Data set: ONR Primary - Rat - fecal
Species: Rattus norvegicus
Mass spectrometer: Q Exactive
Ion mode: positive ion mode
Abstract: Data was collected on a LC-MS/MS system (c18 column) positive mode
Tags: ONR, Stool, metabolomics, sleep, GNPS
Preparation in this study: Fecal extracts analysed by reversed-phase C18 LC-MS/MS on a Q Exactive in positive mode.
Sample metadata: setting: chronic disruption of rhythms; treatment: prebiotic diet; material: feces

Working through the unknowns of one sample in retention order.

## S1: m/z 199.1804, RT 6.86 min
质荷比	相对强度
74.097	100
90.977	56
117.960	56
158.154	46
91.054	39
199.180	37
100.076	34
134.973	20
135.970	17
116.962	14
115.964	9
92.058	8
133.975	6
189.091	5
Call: Tentative composition C11H23N2O+. Confidence 0.61.
Assigned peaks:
74.097: C4H12N+
91.054: C7H7+
100.076: C5H10NO+ (loss of C6H13N)
158.154: C9H20NO+ (loss of C2H3N)
199.180: precursor

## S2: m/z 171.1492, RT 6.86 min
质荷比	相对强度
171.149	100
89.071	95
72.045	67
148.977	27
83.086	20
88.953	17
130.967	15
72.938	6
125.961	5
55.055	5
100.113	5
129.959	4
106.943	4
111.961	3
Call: [M+H]+ of C9H18N2O; best candidate, uncertain: 3-Cyclohexyl-1,1-dimethylurea, CN(C)C(=O)NC1CCCCC1. Confidence 0.57.
Ranked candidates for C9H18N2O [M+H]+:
3-Cyclohexyl-1,1-dimethylurea, CN(C)C(=O)NC1CCCCC1, p=0.57
not listed, p=0.43
Assigned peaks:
55.055: C4H7+
72.045: C3H6NO+ (loss of C6H13N)
83.086: C6H11+ (loss of C3H8N2O)
89.071: C3H9N2O+ (loss of C6H10)
100.113: C6H14N+ (loss of C3H5NO)
171.149: precursor

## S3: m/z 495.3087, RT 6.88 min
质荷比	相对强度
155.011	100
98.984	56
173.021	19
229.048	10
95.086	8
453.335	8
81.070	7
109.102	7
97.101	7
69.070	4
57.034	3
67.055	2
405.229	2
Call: C24H48O8P+; most likely C24H47O8P as [M+H]+. No structure assigned. Confidence 0.99.
Assigned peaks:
69.070: C5H9+
81.070: C6H9+
95.086: C7H11+
97.101: C7H13+
98.984: H4O4P+
109.102: C8H13+
155.011: C3H8O5P+
173.021: C3H10O6P+
229.048: C6H14O7P+

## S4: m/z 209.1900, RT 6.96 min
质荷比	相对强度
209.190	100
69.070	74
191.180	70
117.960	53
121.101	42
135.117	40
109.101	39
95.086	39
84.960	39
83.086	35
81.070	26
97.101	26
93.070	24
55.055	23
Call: C14H25O+; most likely C14H26O2 as [M+H-H2O]+. No structure assigned. Class: Fatty Acyls. Confidence 0.87.
Assigned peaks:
55.055: C4H7+
69.070: C5H9+
81.070: C6H9+
83.086: C6H11+
93.070: C7H9+
95.086: C7H11+
97.101: C7H13+
109.101: C8H13+
121.101: C9H13+ (loss of C5H12O)
135.117: C10H15+ (loss of C4H10O)
191.180: C14H23+ (loss of H2O)
209.190: precursor

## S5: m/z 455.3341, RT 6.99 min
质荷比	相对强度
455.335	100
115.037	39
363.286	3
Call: C24H48NaO6+; most likely C24H48O6 as [M+Na]+. No structure assigned. Confidence 1.00.
Assigned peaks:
115.037: C3H8NaO3+
455.335: precursor

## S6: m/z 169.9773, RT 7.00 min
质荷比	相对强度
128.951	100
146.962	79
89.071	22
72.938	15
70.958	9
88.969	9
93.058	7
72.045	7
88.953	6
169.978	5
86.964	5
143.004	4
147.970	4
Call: Likely inorganic or metal-containing ion. Confidence 0.80.

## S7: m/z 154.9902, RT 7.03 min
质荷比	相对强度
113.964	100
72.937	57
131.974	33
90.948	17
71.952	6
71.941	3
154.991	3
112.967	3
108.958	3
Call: Likely inorganic or metal-containing ion. Confidence 0.80.

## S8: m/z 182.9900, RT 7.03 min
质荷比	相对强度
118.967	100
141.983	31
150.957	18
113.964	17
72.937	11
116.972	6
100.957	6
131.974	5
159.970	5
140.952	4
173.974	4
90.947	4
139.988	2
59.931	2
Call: Likely inorganic or metal-containing ion. Confidence 0.80.

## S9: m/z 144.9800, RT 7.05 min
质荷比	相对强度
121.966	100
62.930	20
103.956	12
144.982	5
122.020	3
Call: Likely inorganic or metal-containing ion. A better scan would help confirm this. Confidence 0.78.

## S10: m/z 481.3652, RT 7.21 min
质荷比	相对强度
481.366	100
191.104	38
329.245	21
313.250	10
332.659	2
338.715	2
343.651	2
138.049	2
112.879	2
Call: C30H50NaO3+; most likely C30H50O3 as [M+Na]+. No structure assigned. Confidence 0.70.
Assigned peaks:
191.104: C10H16NaO2+
313.250: C20H34NaO+
329.245: C20H34NaO2+
481.366: precursor

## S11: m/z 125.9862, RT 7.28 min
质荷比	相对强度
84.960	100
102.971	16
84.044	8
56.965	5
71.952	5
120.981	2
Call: Reads as calcium adduct ion (CaC3H4NO2+). Confidence 0.65.

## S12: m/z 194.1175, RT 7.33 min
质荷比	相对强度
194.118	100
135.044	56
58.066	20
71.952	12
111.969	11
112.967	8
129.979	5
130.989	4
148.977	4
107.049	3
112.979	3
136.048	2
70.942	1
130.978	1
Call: C11H16NO2+; most likely C11H16NO2 as [M]+. No structure assigned. Confidence 0.74.
Ranked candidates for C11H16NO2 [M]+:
(4-carboxyphenyl)methyl-trimethylazanium, C[N+](C)(C)Cc1ccc(C(=O)O)cc1, p=0.53
not listed, p=0.47
Assigned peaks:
58.066: C3H8N+
107.049: C7H7O+ (loss of C4H9NO)
135.044: C8H7O2+ (loss of C3H9N)
194.118: precursor

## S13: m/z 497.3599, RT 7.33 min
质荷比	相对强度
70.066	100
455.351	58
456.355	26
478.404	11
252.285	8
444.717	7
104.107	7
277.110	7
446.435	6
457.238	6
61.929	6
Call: Neutral losses: C2H2O to 455.351. By mass alone: 104.107 C5H14NO+, 70.066 C4H8N+.

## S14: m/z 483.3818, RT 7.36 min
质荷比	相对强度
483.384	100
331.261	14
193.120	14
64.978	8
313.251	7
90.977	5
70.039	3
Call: Tentative composition C30H52NaO3+. A better scan would help confirm this. Confidence 0.69.
Assigned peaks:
193.120: C10H18NaO2+
313.251: C20H34NaO+
331.261: C20H36NaO2+
483.384: precursor

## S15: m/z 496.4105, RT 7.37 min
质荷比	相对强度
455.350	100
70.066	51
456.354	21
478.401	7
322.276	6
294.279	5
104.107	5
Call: Tentative composition C28H54N3O4+. A better scan would help confirm this. Some main peaks are unassigned, so the spectrum may be mixed.

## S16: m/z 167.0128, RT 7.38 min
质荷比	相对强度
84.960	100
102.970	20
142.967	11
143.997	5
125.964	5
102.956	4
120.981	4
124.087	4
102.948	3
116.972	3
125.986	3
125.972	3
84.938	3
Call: Likely inorganic or metal-containing ion. Confidence 0.80.

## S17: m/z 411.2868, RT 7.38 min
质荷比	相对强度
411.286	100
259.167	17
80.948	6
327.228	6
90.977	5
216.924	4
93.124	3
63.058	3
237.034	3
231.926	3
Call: Tentative composition C25H40NaO3+. A better scan would help confirm this.

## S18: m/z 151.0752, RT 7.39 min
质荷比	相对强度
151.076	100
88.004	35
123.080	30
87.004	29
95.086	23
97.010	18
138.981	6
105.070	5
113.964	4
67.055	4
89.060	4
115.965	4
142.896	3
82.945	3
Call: Ion formula C9H11O2+; adduct and structure open. A better scan would help confirm this.

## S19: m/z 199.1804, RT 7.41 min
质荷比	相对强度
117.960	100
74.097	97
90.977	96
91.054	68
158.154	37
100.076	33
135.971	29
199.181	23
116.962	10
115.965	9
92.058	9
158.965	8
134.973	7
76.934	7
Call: Tentative composition C11H23N2O+.

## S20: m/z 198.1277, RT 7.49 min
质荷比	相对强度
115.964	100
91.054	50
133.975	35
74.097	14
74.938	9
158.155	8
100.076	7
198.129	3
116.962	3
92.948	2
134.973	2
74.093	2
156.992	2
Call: Ion formula C14H16N+; adduct and structure open. Some main peaks are unassigned, so the spectrum may be mixed.

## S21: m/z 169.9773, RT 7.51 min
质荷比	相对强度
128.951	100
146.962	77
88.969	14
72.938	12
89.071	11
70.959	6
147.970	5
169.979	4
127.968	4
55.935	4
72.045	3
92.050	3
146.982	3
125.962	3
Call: Likely inorganic or metal-containing ion. Confidence 0.80.

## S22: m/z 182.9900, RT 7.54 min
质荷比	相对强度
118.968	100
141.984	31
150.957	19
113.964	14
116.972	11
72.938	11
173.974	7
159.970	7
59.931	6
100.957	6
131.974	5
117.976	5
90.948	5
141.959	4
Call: Likely inorganic or metal-containing ion. Confidence 0.80.

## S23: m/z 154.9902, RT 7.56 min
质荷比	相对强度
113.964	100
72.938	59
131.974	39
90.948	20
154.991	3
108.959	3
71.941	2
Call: Likely inorganic or metal-containing ion. Confidence 0.80.

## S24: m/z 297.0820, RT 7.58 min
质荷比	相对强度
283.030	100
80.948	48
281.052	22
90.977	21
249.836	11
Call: Likely metal adduct ion. A better scan would help confirm this. Confidence 0.71.

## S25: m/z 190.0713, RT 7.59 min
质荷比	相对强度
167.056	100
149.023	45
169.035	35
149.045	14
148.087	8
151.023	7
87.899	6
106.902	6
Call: Likely siloxane background ion. Confidence 0.95.

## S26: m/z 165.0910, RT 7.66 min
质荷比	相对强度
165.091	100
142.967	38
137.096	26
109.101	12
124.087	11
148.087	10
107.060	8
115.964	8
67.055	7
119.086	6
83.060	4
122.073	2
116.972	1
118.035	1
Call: Ion formula C10H13O2+; adduct and structure open. Possibly formed in the source.

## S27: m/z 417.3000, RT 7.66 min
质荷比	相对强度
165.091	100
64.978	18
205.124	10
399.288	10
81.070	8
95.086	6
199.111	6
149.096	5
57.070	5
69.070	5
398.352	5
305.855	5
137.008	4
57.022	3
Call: C26H41O4+; most likely C26H40O4 as [M+H]+. No structure assigned. Confidence 0.84.
Ranked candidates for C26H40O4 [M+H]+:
Cc1c(C)c2c(c(C)c1OCC(=O)O)CCC(C)(C=CCC(C)CCCC(C)C)O2, p=0.07
CC(=CCCCCC(C)C(=O)O)CCCC1(C)CCc2c(C)c(O)c(C)c(C)c2O1, p=0.05
CCCCCCCC=CC1(C)CCc2c(C)c(OCCCC(=O)O)c(C)c(C)c2O1, p=0.04
CC(=CCCC(C)CCCC1(C)CCc2c(C)c(O)c(C)c(C)c2O1)CCC(=O)O (in silico), p=0.03
not listed, p=0.81
Assigned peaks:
57.070: C4H9+
69.070: C5H9+
81.070: C6H9+
95.086: C7H11+
149.096: C10H13O+
165.091: C10H13O2+
199.111: C14H15O+

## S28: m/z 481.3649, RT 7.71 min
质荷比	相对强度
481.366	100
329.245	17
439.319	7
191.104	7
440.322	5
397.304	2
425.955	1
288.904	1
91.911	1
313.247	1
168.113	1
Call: Tentative composition C30H50NaO3+. Confidence 0.60.
Assigned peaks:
191.104: C10H16NaO2+
329.245: C20H34NaO2+
439.319: C27H44NaO3+ (loss of C3H6)
481.366: precursor

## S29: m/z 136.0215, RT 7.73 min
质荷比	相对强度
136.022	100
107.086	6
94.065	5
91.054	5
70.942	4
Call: Tentative composition C7H6NS+.
